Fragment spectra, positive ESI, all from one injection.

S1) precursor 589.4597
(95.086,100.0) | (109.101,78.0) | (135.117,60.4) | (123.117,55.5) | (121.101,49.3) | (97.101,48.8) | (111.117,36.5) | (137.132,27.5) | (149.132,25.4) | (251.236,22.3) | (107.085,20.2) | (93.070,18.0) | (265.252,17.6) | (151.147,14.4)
Small ions: 149.132 C11H17+, 137.132 C10H17+, 135.117 C10H15+, 123.117 C9H15+, 121.101 C9H13+, 111.117 C8H15+, 109.101 C8H13+, 107.085 C8H11+, 97.101 C7H13+, 95.086 C7H11+, 93.070 C7H9+. Candidate ion formulas, none certain: C33H66O6P+ (score 0.45, explains 100%); C40H61O3+ (score 0.29, explains 100%); C35H61N2O5+ (score 0.08, explains 100%). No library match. It comes off at 49.0 min.

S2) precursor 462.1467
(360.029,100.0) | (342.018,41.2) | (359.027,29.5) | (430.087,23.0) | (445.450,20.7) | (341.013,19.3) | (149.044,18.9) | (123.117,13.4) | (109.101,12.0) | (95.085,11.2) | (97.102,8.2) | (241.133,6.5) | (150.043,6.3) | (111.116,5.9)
Small ions: 123.117 C9H15+, 111.116 C8H15+, 109.101 C8H13+, 97.102 C7H13+, 95.085 C7H11+. No formula scored well. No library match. It comes off at 49.6 min.

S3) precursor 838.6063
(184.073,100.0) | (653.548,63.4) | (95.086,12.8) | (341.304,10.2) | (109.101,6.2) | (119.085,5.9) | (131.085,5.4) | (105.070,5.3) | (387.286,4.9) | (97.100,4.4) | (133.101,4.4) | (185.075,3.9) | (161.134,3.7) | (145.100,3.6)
Small ions: 131.085 C10H11+, 109.101 C8H13+, 105.070 C8H9+, 95.086 C7H11+. No formula scored well. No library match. It comes off at 51.0 min.

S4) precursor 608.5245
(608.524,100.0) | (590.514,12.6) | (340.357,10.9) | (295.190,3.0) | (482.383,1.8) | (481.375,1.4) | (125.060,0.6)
Best ion formula, uncertain: C37H70NO5+. Estimated probability 0.89. It comes off at 51.9 min.
Fragment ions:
  125.060 = C7H9O2+
  295.190 = C17H27O4+
  340.357 = C22H46NO+
  481.375 = C28H51NO5+•
  482.383 = C28H52NO5+
  590.514 = C37H68NO4+ (loss of H2O)
  608.524 = C37H70NO5+ precursor

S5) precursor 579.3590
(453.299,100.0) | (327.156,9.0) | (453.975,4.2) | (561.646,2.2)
Best ion formula, uncertain: C36H52O4P+. This scan alone may not settle the call. It comes off at 54.4 min.

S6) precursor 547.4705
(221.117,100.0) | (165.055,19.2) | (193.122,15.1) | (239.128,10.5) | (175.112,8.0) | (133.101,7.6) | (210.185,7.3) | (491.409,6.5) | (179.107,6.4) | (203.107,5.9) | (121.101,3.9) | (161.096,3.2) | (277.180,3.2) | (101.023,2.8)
Best ion formula, uncertain: C35H63O4+. Estimated probability 0.73. It comes off at 57.1 min.
Fragment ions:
  133.101 = C10H13+
  165.055 = C9H9O3+
  175.112 = C12H15O+
  179.107 = C11H15O2+
  193.122 = C12H17O2+
  203.107 = C13H15O2+
  221.117 = C13H17O3+
  239.128 = C13H19O4+
  491.409 = C31H55O4+ (loss of C4H8)

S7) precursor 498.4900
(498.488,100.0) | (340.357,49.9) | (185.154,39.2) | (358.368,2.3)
Best ion formula, uncertain: C31H64NO3+. Estimated probability 0.62. It comes off at 57.7 min.
Fragment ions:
  185.154 = C11H21O2+
  340.357 = C22H46NO+
  358.368 = C22H48NO2+
  498.488 = C31H64NO3+ precursor
Structure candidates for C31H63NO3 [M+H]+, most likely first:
  6-[methyl(6-nonoxyhexyl)amino]hexyl nonanoate, CCCCCCCCCOCCCCCCN(C)CCCCCCOC(=O)CCCCCCCC (18%)
  not listed (82%)

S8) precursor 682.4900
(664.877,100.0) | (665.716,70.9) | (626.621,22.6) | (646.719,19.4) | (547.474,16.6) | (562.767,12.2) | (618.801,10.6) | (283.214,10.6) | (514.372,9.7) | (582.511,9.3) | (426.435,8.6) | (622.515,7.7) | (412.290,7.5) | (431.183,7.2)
Best ion formula, uncertain: C38H68NO9+. Some main peaks are unassigned, so the spectrum may be mixed. It comes off at 58.3 min.

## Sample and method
Source: Homo sapiens
MS platform: LTQ Orbitrap Velos
Study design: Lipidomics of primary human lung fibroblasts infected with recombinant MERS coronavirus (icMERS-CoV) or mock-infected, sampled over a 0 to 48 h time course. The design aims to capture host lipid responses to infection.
Sample metadata: time: 36 h; material: primary lung fibroblasts; method: lipidomics LC-MS/MS, HSST3 column, positive mode; treatment: mock infection (control)
Study: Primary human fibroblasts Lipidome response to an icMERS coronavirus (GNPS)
